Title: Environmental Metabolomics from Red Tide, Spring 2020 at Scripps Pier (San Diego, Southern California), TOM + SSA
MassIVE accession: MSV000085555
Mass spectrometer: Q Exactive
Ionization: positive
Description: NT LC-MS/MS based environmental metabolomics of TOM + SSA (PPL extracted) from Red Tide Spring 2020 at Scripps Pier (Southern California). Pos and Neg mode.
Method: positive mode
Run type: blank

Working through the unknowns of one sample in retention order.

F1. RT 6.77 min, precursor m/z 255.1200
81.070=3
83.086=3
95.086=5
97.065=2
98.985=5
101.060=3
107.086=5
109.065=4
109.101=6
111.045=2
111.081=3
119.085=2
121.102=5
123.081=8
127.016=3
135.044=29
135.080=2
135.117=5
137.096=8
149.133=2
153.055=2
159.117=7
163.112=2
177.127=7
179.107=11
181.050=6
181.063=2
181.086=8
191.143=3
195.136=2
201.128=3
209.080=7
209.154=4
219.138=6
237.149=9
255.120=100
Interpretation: Tentative composition C11H20NaO5+. This spectrum alone may not be enough to confirm it. Confidence 0.69.
Assigned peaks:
81.070: C6H9+
83.086: C6H11+
95.086: C7H11+
97.065: C6H9O+
101.060: C5H9O2+
107.086: C8H11+
109.065: C7H9O+
109.101: C8H13+
111.045: C6H7O2+
111.081: C7H11O+
119.085: C9H11+
121.102: C9H13+
123.081: C8H11O+
135.044: C8H7O2+
135.080: C9H11O+
135.117: C10H15+
137.096: C9H13O+
153.055: C8H9O3+
163.112: C11H15O+ loss of H5NaO4
179.107: C11H15O2+ loss of H5NaO3
181.086: C10H13O3+ loss of CH7NaO2
255.120: C11H20NaO5+ (precursor)

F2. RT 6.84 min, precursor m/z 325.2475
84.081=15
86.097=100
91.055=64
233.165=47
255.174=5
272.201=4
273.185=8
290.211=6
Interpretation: By mass alone: 91.055 C7H7+, 86.097 C5H12N+, 84.081 C5H10N+. Often a marker: 91.055 (benzyl or tropylium), 86.097 (leucine or isoleucine immonium); isomers are possible. Formula: undetermined. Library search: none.

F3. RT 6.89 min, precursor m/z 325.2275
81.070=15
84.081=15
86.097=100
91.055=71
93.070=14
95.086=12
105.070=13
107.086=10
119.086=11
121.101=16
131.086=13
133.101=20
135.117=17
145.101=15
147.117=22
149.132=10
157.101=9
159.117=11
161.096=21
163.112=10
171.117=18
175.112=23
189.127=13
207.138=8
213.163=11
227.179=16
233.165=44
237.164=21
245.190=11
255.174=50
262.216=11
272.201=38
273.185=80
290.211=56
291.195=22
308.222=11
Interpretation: Likely Denatonium, CC[N+](CC)(CC(=O)Nc1c(C)cccc1C)Cc1ccccc1 (C21H29N2O, [M]+). Confidence 0.83.
Candidates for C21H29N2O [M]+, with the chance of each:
Denatonium, CC[N+](CC)(CC(=O)Nc1c(C)cccc1C)Cc1ccccc1 0.83
none of these 0.17
Assigned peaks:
81.070: C6H9+
84.081: C5H10N+
86.097: C5H12N+
91.055: C7H7+ benzyl/tropylium
93.070: C7H9+ (piece *Cc1ccccc1)
95.086: C7H11+
105.070: C8H9+ (piece *c1c(C)cccc1C)
107.086: C8H11+ (piece *c1c(C)cccc1C)
119.086: C9H11+
121.101: C9H13+
131.086: C10H11+
133.101: C10H13+
135.117: C10H15+
145.101: C11H13+
147.117: C11H15+
149.132: C11H17+
157.101: C12H13+
159.117: C12H15+
161.096: C11H13O+
163.112: C11H15O+
171.117: C13H15+
175.112: C12H15O+
189.127: C13H17O+
233.165: C14H21N2O+ loss of C7H8

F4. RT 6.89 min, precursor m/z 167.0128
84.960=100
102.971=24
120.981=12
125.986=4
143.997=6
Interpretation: Reads as inorganic or metal-containing ion. Confidence 0.80.

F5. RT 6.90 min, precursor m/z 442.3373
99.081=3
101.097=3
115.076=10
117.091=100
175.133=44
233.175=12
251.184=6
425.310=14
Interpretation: Likely PPG (7), CC(O)COC(C)COC(C)COC(C)COC(C)COC(C)COC(C)CO (C21H44O8, [M+NH4]+). Likely class: Organooxygen compounds. Confidence 0.76.
Candidates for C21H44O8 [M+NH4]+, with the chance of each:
PPG (7), CC(O)COC(C)COC(C)COC(C)COC(C)COC(C)COC(C)CO 0.76
CC(O)COCC(C)OCC(C)OCC(C)OCC(C)OCC(C)OCC(C)O 0.04
none of these 0.20
Assigned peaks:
115.076: C6H11O2+
117.091: C6H13O2+
175.133: C9H19O3+
233.175: C12H25O4+

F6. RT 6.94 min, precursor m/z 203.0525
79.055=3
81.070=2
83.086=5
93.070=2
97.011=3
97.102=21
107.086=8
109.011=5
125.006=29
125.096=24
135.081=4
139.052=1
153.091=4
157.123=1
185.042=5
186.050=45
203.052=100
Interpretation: Tentatively Diphenylsulfoxide, [O-][S+](c1ccccc1)c1ccccc1 (C12H10OS, [M+H]+). Likely class: Benzene and substituted derivatives. Confidence 0.69.
Candidates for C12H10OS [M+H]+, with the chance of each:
Diphenylsulfoxide, [O-][S+](c1ccccc1)c1ccccc1 0.69
none of these 0.31
Assigned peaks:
79.055: C6H7+
97.011: C5H5S+
109.011: C6H5S+ loss of C6H6O
125.006: C6H5OS+ loss of C6H6
185.042: C12H9S+ loss of H2O
186.050: C12H10S+•
203.052: C12H11OS+ (precursor)

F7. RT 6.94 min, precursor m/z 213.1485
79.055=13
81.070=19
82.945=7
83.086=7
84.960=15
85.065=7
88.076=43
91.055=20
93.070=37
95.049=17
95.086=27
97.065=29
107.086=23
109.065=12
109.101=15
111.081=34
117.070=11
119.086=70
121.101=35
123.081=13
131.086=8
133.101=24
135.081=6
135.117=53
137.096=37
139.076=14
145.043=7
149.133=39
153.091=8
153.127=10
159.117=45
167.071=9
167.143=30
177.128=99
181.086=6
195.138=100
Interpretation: C12H21O3+; most likely C12H20O3 as [M+H]+. No structure assigned. Confidence 0.87.
Assigned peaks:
79.055: C6H7+
81.070: C6H9+
83.086: C6H11+
85.065: C5H9O+
91.055: C7H7+
93.070: C7H9+
95.049: C6H7O+
95.086: C7H11+
97.065: C6H9O+
107.086: C8H11+
109.065: C7H9O+
109.101: C8H13+
111.081: C7H11O+
117.070: C9H9+ loss of C3H12O3
119.086: C9H11+ loss of C3H10O3
121.101: C9H13+ loss of C3H8O3
123.081: C8H11O+ loss of C4H10O2
131.086: C10H11+ loss of C2H10O3
133.101: C10H13+ loss of C2H8O3
135.081: C9H11O+ loss of C3H10O2
135.117: C10H15+ loss of C2H6O3
137.096: C9H13O+ loss of C3H8O2
139.076: C8H11O2+ loss of C4H10O
149.133: C11H17+ loss of CH2O2 + H2O
153.091: C9H13O2+ loss of C3H8O
153.127: C10H17O+ loss of C2H4O2
159.117: C12H15+ loss of 3 H2O
167.143: C11H19O+ loss of CH2O2
177.128: C12H17O+ loss of 2 H2O
195.138: C12H19O2+ loss of H2O

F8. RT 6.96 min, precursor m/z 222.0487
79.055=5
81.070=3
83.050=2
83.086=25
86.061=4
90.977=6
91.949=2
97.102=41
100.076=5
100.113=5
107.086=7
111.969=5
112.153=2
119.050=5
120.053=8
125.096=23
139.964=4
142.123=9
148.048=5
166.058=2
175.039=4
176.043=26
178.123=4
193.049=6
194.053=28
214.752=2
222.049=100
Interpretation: Tentative composition C8H17BrNO+. This spectrum alone may not be enough to confirm it.

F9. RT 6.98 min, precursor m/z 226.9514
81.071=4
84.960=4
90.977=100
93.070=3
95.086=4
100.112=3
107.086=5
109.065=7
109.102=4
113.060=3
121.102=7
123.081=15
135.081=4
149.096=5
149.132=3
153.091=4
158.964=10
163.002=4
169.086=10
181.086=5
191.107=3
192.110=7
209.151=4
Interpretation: Formula: undetermined. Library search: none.

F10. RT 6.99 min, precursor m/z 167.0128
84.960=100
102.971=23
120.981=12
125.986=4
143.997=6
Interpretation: Reads as inorganic or metal-containing ion. Confidence 0.80.

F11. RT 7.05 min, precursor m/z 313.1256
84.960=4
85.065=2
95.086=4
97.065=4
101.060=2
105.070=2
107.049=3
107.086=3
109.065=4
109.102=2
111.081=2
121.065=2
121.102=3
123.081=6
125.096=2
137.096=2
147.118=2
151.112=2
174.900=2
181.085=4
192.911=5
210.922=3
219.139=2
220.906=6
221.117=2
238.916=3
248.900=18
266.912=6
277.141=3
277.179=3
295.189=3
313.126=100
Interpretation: Losses from the precursor: C5H8O4 to 181.085. By mass alone: 137.096 C9H13O+, 123.081 C8H11O+, 121.102 C9H13+, 121.065 C8H9O+, 111.081 C7H11O+, 109.102 C8H13+, 109.065 C7H9O+, 107.086 C8H11+, 107.049 C7H7O+, 105.070 C8H9+, 101.060 C5H9O2+, 97.065 C6H9O+, 95.086 C7H11+, 85.065 C5H9O+. Formula: undetermined. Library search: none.

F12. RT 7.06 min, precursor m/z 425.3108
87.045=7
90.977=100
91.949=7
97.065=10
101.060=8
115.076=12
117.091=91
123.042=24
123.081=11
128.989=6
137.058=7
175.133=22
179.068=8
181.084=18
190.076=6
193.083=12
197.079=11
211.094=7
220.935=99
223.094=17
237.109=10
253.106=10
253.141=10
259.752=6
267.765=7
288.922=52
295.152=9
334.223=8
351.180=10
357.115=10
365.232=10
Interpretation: Ion formula C21H45O8+; adduct and structure open. Some main peaks are unassigned, so the spectrum may be mixed.

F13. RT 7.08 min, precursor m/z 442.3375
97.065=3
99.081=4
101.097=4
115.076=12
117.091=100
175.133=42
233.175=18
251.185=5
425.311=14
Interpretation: Likely PPG (7), CC(O)COC(C)COC(C)COC(C)COC(C)COC(C)COC(C)CO (C21H44O8, [M+NH4]+). Likely class: Organooxygen compounds. Confidence 0.76.
Candidates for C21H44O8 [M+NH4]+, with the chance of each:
PPG (7), CC(O)COC(C)COC(C)COC(C)COC(C)COC(C)COC(C)CO 0.76
CC(O)COCC(C)OCC(C)OCC(C)OCC(C)OCC(C)OCC(C)O 0.04
none of these 0.20
Assigned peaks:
115.076: C6H11O2+
117.091: C6H13O2+
175.133: C9H19O3+
233.175: C12H25O4+
251.185: C12H27O5+

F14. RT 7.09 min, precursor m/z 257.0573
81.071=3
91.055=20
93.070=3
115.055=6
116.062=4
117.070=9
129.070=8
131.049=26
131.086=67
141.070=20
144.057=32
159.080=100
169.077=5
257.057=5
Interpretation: Tentative composition C11H14O5P+. Confidence 0.61.
Assigned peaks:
91.055: C7H7+
115.055: C9H7+
117.070: C9H9+
129.070: C10H9+
131.049: C9H7O+
131.086: C10H11+
141.070: C11H9+
144.057: C10H8O+•
159.080: C11H11O+ loss of H3PO4
257.057: C11H14O5P+ (precursor)

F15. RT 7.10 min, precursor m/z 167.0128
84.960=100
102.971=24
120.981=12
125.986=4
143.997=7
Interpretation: Reads as inorganic or metal-containing ion. Confidence 0.80.

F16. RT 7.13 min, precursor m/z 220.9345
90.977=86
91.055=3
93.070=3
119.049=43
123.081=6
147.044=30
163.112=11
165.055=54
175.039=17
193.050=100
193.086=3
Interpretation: Formula: undetermined. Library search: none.
